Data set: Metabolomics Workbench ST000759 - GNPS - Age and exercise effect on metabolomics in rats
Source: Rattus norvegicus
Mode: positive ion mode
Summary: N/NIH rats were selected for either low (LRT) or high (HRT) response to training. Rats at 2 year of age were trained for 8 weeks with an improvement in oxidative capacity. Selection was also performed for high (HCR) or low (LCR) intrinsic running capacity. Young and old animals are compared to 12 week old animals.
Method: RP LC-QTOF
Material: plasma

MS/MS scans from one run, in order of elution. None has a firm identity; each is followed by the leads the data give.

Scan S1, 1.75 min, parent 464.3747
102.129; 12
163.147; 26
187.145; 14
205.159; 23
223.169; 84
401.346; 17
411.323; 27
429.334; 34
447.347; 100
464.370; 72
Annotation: Fragments with one fitting formula: 102.129 C6H16N+.

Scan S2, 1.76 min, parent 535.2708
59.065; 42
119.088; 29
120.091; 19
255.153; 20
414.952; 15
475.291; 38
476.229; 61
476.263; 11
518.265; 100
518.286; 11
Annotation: Unknown.

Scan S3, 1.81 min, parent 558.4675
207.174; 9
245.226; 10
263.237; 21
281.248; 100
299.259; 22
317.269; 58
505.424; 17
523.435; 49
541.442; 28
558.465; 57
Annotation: Candidate ion formulas, none certain: C32H64NO6+, score 0.54. The first would be C32H60O6 as [M+NH4]+. If C32H64NO6+: assigned ions: 523.435 C32H59O5+, 505.424 C32H57O4+, 317.269 C18H37O4+, 299.259 C18H35O3+, 281.248 C18H33O2+, 263.237 C18H31O+, 245.226 C18H29+, 207.174 C14H23O+. Mass differences fit NH3 to 541.442, H2O + NH3 to 523.435.

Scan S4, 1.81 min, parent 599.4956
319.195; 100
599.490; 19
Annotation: Tentative composition C34H67N2O6+. This ion alone may not settle the call.

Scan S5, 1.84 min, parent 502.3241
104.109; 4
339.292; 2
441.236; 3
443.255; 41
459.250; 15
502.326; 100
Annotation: Likely the lipid LPC O-16:1 (C24H50NO6P, [M+Na]+). Estimated probability 0.83.
Fragment ions: m/z 339.292 C21H39O3+; m/z 443.255 C21H41NaO6P+ (C3H9N lost); m/z 502.326 C24H50NNaO6P+ precursor

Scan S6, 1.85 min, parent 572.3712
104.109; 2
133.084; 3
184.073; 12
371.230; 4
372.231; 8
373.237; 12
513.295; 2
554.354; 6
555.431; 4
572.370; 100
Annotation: Ion C30H55NO7P+, likely [M+H]+ of C30H54NO7P; structure open. Likely class: Glycerophospholipids. Estimated probability 0.80.
Fragment ions: m/z 184.073 C9H12O4+•; m/z 372.231 C19H35NO4P+; m/z 373.237 C16H38O7P+; m/z 572.370 C30H55NO7P+ precursor

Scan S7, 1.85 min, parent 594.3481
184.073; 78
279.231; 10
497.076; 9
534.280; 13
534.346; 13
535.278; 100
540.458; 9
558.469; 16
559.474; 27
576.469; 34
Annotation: Likely the lipid LPC 22:4 (C30H54NO7P, [M+Na]+). Estimated probability 0.76.
Fragment ions: m/z 535.278 C27H45NaO7P+ (C3H9N lost)

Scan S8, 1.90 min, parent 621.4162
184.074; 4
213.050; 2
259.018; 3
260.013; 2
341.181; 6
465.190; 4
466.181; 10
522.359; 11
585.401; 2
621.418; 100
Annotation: Mass differences fit 2 H2O to 585.401.

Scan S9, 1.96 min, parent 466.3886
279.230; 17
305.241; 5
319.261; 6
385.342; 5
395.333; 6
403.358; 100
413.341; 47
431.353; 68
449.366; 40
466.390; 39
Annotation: Tentatively the lipid FA 28:4;O2 (C28H48O4, [M+NH4]+). Estimated probability 0.58.
Fragment ions: m/z 395.333 C28H43O+ (H9NO3 lost); m/z 403.358 C27H47O2+ (CH5NO2 lost); m/z 413.341 C28H45O2+ (2 H2O + NH3 lost); m/z 431.353 C28H47O3+ (H2O + NH3 lost); m/z 449.366 C28H49O4+ (NH3 lost); m/z 466.390 C28H52NO4+ precursor

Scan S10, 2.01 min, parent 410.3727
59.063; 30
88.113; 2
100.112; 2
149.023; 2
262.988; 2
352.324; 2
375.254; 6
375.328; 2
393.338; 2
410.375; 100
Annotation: Fragments with one fitting formula: 100.112 C6H14N+, 88.113 C5H14N+.

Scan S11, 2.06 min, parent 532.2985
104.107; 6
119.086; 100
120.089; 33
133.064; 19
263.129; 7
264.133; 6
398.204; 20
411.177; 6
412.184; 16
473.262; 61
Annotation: Fragments with one fitting formula: 119.086 C9H11+, 104.107 C5H14NO+.

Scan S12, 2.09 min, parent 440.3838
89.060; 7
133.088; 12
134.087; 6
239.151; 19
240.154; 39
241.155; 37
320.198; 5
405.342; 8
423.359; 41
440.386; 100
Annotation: Mass differences fit NH3 to 423.359. Fragments with one fitting formula: 89.060 C4H9O2+.

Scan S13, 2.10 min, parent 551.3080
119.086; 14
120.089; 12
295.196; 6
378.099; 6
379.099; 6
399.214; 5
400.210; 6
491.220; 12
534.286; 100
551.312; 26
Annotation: Mass differences fit NH3 to 534.286. Fragments with one fitting formula: 119.086 C9H11+.

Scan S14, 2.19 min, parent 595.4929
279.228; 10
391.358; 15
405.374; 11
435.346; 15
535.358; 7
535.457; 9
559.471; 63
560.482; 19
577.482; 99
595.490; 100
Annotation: Ion C36H67O6+, likely [M+H]+ of C36H66O6; structure open. Estimated probability 0.85.
Fragment ions: m/z 391.358 C26H47O2+; m/z 405.374 C27H49O2+; m/z 435.346 C27H47O4+; m/z 559.471 C36H63O4+ (2 H2O lost); m/z 560.482 C36H64O4+•; m/z 577.482 C36H65O5+ (H2O lost); m/z 595.490 C36H67O6+ precursor

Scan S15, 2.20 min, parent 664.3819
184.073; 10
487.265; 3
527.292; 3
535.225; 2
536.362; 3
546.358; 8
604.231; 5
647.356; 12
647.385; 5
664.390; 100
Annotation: Candidate ion formulas, none certain: C32H59NO11P+, score 0.18.
